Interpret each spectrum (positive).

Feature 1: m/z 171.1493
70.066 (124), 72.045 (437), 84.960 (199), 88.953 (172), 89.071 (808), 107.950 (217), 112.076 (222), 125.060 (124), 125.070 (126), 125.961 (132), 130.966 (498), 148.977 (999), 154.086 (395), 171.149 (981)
C9H19N2O+; most likely C9H18N2O as [M+H]+. No structure assigned. Much of the strong signal is not assigned to this ion. Eluted at 1.1 min.

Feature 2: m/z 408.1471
70.065 (180, C4H8N+), 84.081 (160, C5H10N+), 86.096 (153, C5H12N+), 116.070 (132, C5H10NO2+), 134.060 (72, C8H8NO+), 140.068 (66), 150.055 (123, C8H8NO2+), 151.039 (334, C8H7O3+), 178.050 (244, C9H8NO3+), 179.034 (999, C9H7O4+), 182.044 (73, C8H8NO4+), 196.060 (151, C9H10NO4+), 238.071 (192), 358.114 (178, C15H20NO9+)
C16H26NO11+; most likely C16H25NO11 as [M+H]+. No structure assigned. Estimated probability 0.88. Eluted at 1.1 min.
Structure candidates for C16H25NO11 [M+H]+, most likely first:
COC1(C(=O)O)CC(O)C(NC(C)=O)C(C(OC(C)=O)C(O)COC(C)=O)O1 (in silico) (0.08)
COC1(C(=O)O)CC(OC(C)=O)C(NC(C)=O)C(C(O)C(O)COC(C)=O)O1 (0.04)
other (0.88)

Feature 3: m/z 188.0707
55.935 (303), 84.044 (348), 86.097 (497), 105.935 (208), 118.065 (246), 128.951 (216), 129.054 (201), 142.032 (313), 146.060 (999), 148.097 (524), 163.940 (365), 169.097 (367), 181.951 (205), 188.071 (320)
Composition C11H10NO2+; not identified further. A better scan would help confirm this. Much of the strong signal is not assigned to this ion. Eluted at 1.1 min.

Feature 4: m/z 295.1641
69.070 (63, C5H9+), 70.065 (131, C4H8N+), 84.044 (142, C4H6NO+), 84.081 (113, C5H10N+), 86.097 (999, C5H12N+), 87.100 (75), 114.066 (330), 120.081 (316, C8H10N+), 142.050 (74, C6H8NO3+), 166.087 (208, C9H12NO2+), 182.129 (718), 231.113 (157, C13H15N2O2+), 277.118 (81), 295.166 (133, C15H23N2O4+ (precursor))
[M+H]+ of C15H22N2O4; probably H-Leu-Tyr-OH, CC(C)CC(N)C(=O)NC(Cc1ccc(O)cc1)C(=O)O or a near isomer. Estimated probability 0.72. Eluted at 1.2 min.

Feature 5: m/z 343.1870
70.065 (732, C4H8N+), 72.081 (298, C4H10N+), 84.081 (431, C5H10N+), 86.097 (574, C5H12N+), 110.071 (361, C5H8N3+), 116.071 (330, C5H10NO2+), 130.065 (259, C9H8N+), 153.066 (177, C7H9N2O2+), 155.081 (322, C7H11N2O2+), 156.077 (182, C6H10N3O2+), 284.139 (563, C16H18N3O2+), 298.176 (208), 326.162 (209, C17H20N5O2+), 343.190 (999, C17H23N6O2+ (precursor))
C17H23N6O2+; most likely C17H22N6O2 as [M+H]+. No structure assigned. Estimated probability 0.70. Eluted at 1.2 min.
Structure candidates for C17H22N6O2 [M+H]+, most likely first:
NC(N)=NCCCC1NC(=O)C(Cc2c[nH]c3ccccc23)NC1=O (0.40)
other (0.60)

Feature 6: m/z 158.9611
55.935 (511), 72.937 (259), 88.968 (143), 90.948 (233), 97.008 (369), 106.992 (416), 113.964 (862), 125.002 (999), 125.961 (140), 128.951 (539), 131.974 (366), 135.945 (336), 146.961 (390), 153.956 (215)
Reads as inorganic or metal-containing ion. Estimated probability 0.80. Eluted at 1.2 min.

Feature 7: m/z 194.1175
58.066 (155, C3H8N+), 70.065 (12), 89.060 (29), 105.070 (50, C8H9+), 107.049 (21, C7H7O+), 135.044 (459, C8H7O2+), 136.047 (42), 138.066 (58), 141.970 (28), 149.060 (22, C9H9O2+), 153.055 (12), 170.973 (32), 177.054 (33), 194.117 (999, C11H16NO2+ (precursor))
Tentatively (4-carboxyphenyl)methyl-trimethylazanium, C[N+](C)(C)Cc1ccc(C(=O)O)cc1 (C11H16NO2, [M]+). Estimated probability 0.53. Eluted at 1.2 min.
Structure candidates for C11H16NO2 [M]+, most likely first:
(4-carboxyphenyl)methyl-trimethylazanium, C[N+](C)(C)Cc1ccc(C(=O)O)cc1 (0.53)
(3-carboxyphenyl)methyl-trimethylazanium, C[N+](C)(C)Cc1cccc(C(=O)O)c1 (0.06)
other (0.41)

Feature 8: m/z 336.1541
60.056 (265), 70.065 (286, C4H8N+), 84.081 (286, C5H10N+), 86.096 (360, C5H12N+), 116.071 (636, C5H10NO2+), 120.081 (395, C8H10N+), 132.066 (999, C5H10NO3+), 136.076 (303, C8H10NO+), 177.102 (348, C10H13N2O+), 188.070 (164, C11H10NO2+), 193.097 (201, C10H13N2O2+), 229.097 (157, C13H13N2O2+), 319.127 (154, C16H19N2O5+), 336.152 (161, C16H22N3O5+ (precursor))
C16H22N3O5+; most likely C16H21N3O5 as [M+H]+. No structure assigned. A better scan would help confirm this. Estimated probability 0.78. Eluted at 1.2 min.
Structure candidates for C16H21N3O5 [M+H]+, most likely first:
NCC(=O)NC(Cc1ccccc1)C(=O)N1CC(O)CC1C(=O)O (in silico) (0.10)
NC(Cc1ccccc1)C(=O)NCC(=O)N1CC(O)CC1C(=O)O (in silico) (0.06)
other (0.84)

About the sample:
Source: Mus musculus
Mass spectrometer: Q Exactive
Study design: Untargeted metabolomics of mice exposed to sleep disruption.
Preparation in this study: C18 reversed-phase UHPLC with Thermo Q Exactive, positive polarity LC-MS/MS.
Strain: C57BL/6N
Method: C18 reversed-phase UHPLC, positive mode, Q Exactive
Treatment: sleep disruption (group not specified)
Project: ONR MouseStudy
Tags: Sleep disruption
